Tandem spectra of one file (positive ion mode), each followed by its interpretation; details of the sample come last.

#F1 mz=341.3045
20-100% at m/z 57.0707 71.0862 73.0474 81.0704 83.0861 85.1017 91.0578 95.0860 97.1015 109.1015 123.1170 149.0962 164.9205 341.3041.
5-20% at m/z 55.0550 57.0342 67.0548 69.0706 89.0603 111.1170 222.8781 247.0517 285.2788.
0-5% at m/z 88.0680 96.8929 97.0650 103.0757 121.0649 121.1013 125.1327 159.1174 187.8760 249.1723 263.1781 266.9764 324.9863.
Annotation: Probably MG 18:0, C21H42O4, as [M+H-H2O]+. Confidence 0.82. Eluted at 17.4 min.
Peak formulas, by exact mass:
55.0550: C4H7+
57.0342: C3H5O+
57.0707: C4H9+
67.0548: C5H7+
69.0706: C5H9+
71.0862: C5H11+
81.0704: C6H9+
83.0861: C6H11+
85.1017: C6H13+
95.0860: C7H11+
97.1015: C7H13+
103.0757: C5H11O2+
109.1015: C8H13+
111.1170: C8H15+
121.1013: C9H13+
123.1170: C9H15+
125.1327: C9H17+
149.0962: C10H13O+
159.1174: C12H15+
285.2788: C18H37O2+
341.3041: precursor

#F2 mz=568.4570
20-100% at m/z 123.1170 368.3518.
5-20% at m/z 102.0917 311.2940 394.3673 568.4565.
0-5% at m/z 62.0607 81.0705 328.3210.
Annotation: Ion formula C33H62NO6+; adduct and structure open. Eluted at 17.5 min.

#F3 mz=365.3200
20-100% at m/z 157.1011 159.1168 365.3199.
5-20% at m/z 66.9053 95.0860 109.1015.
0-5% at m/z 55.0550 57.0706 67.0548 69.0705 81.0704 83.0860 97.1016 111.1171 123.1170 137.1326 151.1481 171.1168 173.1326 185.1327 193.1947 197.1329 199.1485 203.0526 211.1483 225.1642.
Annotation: Tentative composition C27H41+. Confidence 0.78. Eluted at 17.5 min.
Peak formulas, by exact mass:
57.0706: C4H9+
69.0705: C5H9+
81.0704: C6H9+
83.0860: C6H11+
95.0860: C7H11+
97.1016: C7H13+
109.1015: C8H13+
123.1170: C9H15+
157.1011: C12H13+
159.1168: C12H15+
171.1168: C13H15+
365.3199: precursor

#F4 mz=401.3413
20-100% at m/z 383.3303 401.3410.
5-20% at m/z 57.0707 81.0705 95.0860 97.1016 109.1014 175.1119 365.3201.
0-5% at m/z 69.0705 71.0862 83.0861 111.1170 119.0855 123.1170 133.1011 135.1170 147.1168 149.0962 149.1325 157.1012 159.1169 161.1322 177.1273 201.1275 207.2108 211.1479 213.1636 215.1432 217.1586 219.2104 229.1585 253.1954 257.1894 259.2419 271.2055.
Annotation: Ion C27H45O2+, likely [M+H]+ of C27H44O2; structure open. Confidence 0.88. Eluted at 17.5 min.
Possible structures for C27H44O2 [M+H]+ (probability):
CC(C)CCCC(C)C1CCC2C3CC(O)C4=CC(=O)CCC4(C)C3CCC12C, p=15%
CC(C)CCCC(C)C1CCC2C3CCC45OC4C(=O)CCC5(C)C3CCC12C, p=8%
CC(C)CCCC(C)C1CCC2C3C(O)CC4=CCC(=O)CC4(C)C3CCC12C, p=7%
something else, p=70%
Peak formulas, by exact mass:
57.0707: C4H9+
69.0705: C5H9+
71.0862: C5H11+
81.0705: C6H9+
83.0861: C6H11+
95.0860: C7H11+
97.1016: C7H13+
109.1014: C8H13+
111.1170: C8H15+
119.0855: C9H11+
123.1170: C9H15+
133.1011: C10H13+
135.1170: C10H15+
147.1168: C11H15+
149.0962: C10H13O+
149.1325: C11H17+
157.1012: C12H13+
159.1169: C12H15+
161.1322: C12H17+
175.1119: C12H15O+
177.1273: C12H17O+
201.1275: C14H17O+
207.2108: C15H27+
211.1479: C16H19+
213.1636: C16H21+
215.1432: C15H19O+
217.1586: C15H21O+
219.2104: C16H27+
229.1585: C16H21O+
259.2419: C19H31+
271.2055: C19H27O+
401.3410: precursor

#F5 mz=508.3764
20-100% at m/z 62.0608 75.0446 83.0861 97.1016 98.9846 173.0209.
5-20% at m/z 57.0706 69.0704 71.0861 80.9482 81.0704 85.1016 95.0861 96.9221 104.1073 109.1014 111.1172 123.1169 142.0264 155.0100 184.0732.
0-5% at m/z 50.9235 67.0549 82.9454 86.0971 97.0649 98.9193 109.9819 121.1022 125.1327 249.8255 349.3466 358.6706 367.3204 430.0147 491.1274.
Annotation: Tentatively the lipid LPE O-21:1 (C26H54NO6P, [M+H]+). Confidence 0.63. Eluted at 17.5 min.
Peak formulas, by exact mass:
57.0706: C4H9+
62.0608: C2H8NO+
69.0704: C5H9+
71.0861: C5H11+
75.0446: C3H7O2+
81.0704: C6H9+
83.0861: C6H11+
85.1016: C6H13+
95.0861: C7H11+
97.1016: C7H13+
98.9846: H4O4P+
104.1073: C5H14NO+
109.1014: C8H13+
111.1172: C8H15+
123.1169: C9H15+
142.0264: C2H9NO4P+
155.0100: C3H8O5P+
173.0209: C3H10O6P+
184.0732: C5H15NO4P+

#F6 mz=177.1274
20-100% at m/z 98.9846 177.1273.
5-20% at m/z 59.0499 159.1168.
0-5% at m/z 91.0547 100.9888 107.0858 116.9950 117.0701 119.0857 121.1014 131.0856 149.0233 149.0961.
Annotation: Ion formula C12H17O+; adduct and structure open. Eluted at 17.5 min.

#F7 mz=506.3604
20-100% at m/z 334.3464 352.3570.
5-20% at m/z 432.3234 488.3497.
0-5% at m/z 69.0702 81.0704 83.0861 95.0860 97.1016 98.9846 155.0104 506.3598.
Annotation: Ion formula C26H53NO6P+; adduct and structure open. Eluted at 17.5 min.

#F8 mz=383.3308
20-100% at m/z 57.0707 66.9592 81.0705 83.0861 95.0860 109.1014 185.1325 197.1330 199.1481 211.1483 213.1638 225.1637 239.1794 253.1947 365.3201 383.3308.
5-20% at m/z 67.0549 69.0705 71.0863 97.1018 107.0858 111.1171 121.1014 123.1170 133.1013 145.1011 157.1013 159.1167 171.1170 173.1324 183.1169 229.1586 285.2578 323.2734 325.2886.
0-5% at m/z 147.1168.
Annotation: Ion formula C27H43O+; adduct and structure open. Confidence 1.00. Eluted at 17.5 min.
Peak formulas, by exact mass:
57.0707: C4H9+
67.0549: C5H7+
69.0705: C5H9+
71.0863: C5H11+
81.0705: C6H9+
83.0861: C6H11+
95.0860: C7H11+
97.1018: C7H13+
107.0858: C8H11+
109.1014: C8H13+
111.1171: C8H15+
121.1014: C9H13+
123.1170: C9H15+
133.1013: C10H13+
145.1011: C11H13+
147.1168: C11H15+
157.1013: C12H13+
159.1167: C12H15+
171.1170: C13H15+
173.1324: C13H17+
183.1169: C14H15+
185.1325: C14H17+
197.1330: C15H17+
199.1481: C15H19+
211.1483: C16H19+
213.1638: C16H21+
225.1637: C17H21+
229.1586: C16H21O+
239.1794: C18H23+
285.2578: C21H33+
323.2734: C24H35+
383.3308: precursor

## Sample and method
Source given for the study: Bathymodiolus antarcticus|1684310
Mass spectrometer: Q Exactive
Study design: Spatial metabolomics of deep-sea mussel gill tissue hosting intracellular symbiotic bacteria. The UPLC-MS/MS assay profiles gill filament extracts from several Bathymodiolus and related mussel species, alongside blanks.
Preparation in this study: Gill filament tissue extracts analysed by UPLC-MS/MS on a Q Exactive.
Run details: material: gill filament
Dataset: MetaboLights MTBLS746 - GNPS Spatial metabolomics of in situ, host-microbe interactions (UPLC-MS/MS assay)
